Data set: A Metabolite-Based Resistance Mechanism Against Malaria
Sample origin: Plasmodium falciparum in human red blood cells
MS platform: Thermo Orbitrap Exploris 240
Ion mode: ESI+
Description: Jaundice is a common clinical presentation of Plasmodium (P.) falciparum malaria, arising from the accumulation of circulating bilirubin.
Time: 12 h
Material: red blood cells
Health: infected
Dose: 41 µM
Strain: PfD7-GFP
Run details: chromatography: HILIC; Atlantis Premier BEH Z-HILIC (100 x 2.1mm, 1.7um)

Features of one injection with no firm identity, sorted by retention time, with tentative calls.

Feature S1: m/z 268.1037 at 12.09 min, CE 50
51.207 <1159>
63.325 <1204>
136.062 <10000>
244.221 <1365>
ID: Ion formula C10H14N5O4+; adduct and structure open. This scan alone may not settle the call.
Peak formulas, by exact mass: 136.062 = C5H6N5+
Chance of each structure for C10H13N5O4 [M+H]+: 2-(hydroxymethyl)-5-(2-imino-1H-purin-9-yl)oxolane-3,4-diol, N=c1nc2c(c[nH]1)ncn2C1OC(CO)C(O)C1O, p=0.14 | Adenosine, Nc1ncnc2c1ncn2C1OC(CO)C(O)C1O, p=0.05 | 2-(6-aminopurin-9-yl)oxane-3,4,5-triol, Nc1ncnc2c1ncn2C1OCC(O)C(O)C1O, p=0.04 | other, p=0.77

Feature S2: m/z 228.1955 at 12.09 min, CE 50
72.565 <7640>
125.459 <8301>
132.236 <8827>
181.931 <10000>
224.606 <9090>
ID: Best ion formula, uncertain: C13H26NO2+. This scan alone may not settle the call. Some main peaks are unassigned, so the spectrum may be mixed.

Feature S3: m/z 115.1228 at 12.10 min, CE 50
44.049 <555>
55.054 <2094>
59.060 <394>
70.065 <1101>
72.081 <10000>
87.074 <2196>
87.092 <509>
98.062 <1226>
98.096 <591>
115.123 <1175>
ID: Likely formula C6H14N2 ([M+H]+, ion C6H15N2+). The spectrum may be mixed.
Peak formulas, by exact mass: 44.049 = C2H6N+ (loss of C4H9N) | 55.054 = C4H7+ (loss of C2H8N2) | 70.065 = C4H8N+ (loss of C2H7N) | 72.081 = C4H10N+ (loss of C2H5N) | 87.092 = C4H11N2+ (loss of C2H4) | 98.096 = C6H12N+ (loss of NH3) | 115.123 = precursor
Chance of each structure for C6H14N2 [M+H]+: 2,4,5-trimethylimidazolidine, CC1NC(C)C(C)N1, p=0.05 | 2-methyl-1,3-diazepane, CC1NCCCCN1, p=0.04 | N'-ethenylbutane-1,4-diamine, C=CNCCCCN, p=0.04 | 2-(aziridin-1-yl)-2-methylpropan-1-amine, CC(C)(CN)N1CC1, p=0.03 | other, p=0.84

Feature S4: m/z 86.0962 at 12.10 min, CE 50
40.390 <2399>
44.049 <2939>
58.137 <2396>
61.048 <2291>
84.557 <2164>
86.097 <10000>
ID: Ion formula C5H12N+; adduct and structure open. Possibly formed in the source.

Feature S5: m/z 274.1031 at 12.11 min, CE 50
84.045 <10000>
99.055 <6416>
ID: Likely formula C10H15N3O6 ([M+H]+, ion C10H16N3O6+).
Peak formulas, by exact mass: 84.045 = C4H6NO+ | 99.055 = C4H7N2O+

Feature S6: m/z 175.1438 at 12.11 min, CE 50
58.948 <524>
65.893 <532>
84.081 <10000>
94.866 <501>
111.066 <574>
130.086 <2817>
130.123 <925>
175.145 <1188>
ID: [M+H]+ of C8H18N2O2, probably N6,N6-Dimethyllysine, CN(C)CCCCC(N)C(=O)O.
Peak formulas, by exact mass: 84.081 = C5H10N+ (loss of C3H9NO2) | 130.086 = C6H12NO2+ (loss of C2H7N) | 130.123 = C7H16NO+ (loss of CH3NO) | 175.145 = precursor
Chance of each structure for C8H18N2O2 [M+H]+: N6,N6-Dimethyllysine, CN(C)CCCCC(N)C(=O)O, p=0.77 | other, p=0.23

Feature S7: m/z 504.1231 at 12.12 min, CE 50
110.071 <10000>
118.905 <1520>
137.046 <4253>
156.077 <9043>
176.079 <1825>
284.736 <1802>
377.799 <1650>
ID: Fragments with one fitting formula: 156.077 C6H10N3O2+, 137.046 C5H5N4O+, 110.071 C5H8N3+. Possible markers: 110.071 (histidine immonium). Formula: undetermined. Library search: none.

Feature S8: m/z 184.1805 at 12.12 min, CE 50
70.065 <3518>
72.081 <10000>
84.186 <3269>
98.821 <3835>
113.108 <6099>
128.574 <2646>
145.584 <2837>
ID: Ion formula C10H22N3+; adduct and structure open.
Peak formulas, by exact mass: 70.065 = C4H8N+ | 72.081 = C4H10N+ | 113.108 = C6H13N2+ (loss of C4H9N)

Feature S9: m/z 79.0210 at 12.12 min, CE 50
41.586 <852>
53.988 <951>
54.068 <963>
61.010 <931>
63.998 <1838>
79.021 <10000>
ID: [M+H]+ of C2H6OS; a weak lead is Dimethyl sulfoxide, C[S+](C)[O-] or something close to it.
Peak formulas, by exact mass: 61.010 = C2H5S+ (loss of H2O) | 79.021 = precursor
Chance of each structure for C2H6OS [M+H]+: Dimethyl sulfoxide, C[S+](C)[O-], p=0.43 | 2-Mercaptoethanol, OCCS, p=0.10 | other, p=0.47

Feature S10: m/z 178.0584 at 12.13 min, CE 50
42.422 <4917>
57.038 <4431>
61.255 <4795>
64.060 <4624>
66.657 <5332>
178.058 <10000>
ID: Ion formula C6H9N3NaO2+; adduct and structure open. This ion alone may not settle the call. Some main peaks are unassigned, so the spectrum may be mixed.

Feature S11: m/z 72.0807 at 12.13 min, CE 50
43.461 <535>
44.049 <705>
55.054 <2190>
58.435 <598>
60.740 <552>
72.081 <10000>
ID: Likely formula C4H9N ([M+H]+, ion C4H10N+).
Peak formulas, by exact mass: 44.049 = C2H6N+ (loss of C2H4) | 55.054 = C4H7+ (loss of NH3) | 72.081 = precursor
Chance of each structure: Pyrrolidine, C1CCNC1 as [M+H]+, p=0.22 | 1-aminobutan-2-ol, CCC(O)CN as [M+H-H2O]+, p=0.03 | other, p=0.75

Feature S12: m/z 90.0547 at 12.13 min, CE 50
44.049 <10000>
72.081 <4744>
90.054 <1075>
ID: Tentatively Alanine, CC(N)C(=O)O (C3H7NO2, [M+H]+). Class: Carboxylic acids and derivatives.
Peak formulas, by exact mass: 44.049 = C2H6N+ (loss of CH2O2) | 90.054 = precursor
Chance of each structure for C3H7NO2 [M+H]+: Alanine, CC(N)C(=O)O, p=0.50 | Sarcosine, CNCC(=O)O, p=0.13 | other, p=0.37

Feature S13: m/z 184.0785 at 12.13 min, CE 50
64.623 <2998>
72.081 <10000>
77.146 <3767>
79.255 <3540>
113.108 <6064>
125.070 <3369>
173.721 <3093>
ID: Best ion formula, uncertain: C9H14NOS+. Some main peaks are unassigned, so the spectrum may be mixed. The spectrum may be mixed.

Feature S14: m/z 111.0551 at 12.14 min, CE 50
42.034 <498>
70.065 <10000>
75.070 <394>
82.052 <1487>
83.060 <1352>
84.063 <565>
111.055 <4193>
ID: Likely formula C5H6N2O ([M+H]+, ion C5H7N2O+). The spectrum may be mixed.

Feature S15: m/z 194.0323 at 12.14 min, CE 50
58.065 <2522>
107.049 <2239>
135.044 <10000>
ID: Ion formula C6H9KN3O2+; adduct and structure open. This ion alone may not settle the call. The spectrum may be mixed.

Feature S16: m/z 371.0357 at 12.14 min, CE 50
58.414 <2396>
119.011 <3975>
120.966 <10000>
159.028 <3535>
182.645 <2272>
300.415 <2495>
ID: [M+Na]+ of C10H13N4O8P, probably Inosine-5'-monophosphate, O=c1nc[nH]c2c1ncn2C1OC(COP(=O)(O)O)C(O)C1O. Some main peaks are unassigned, so the spectrum may be mixed.
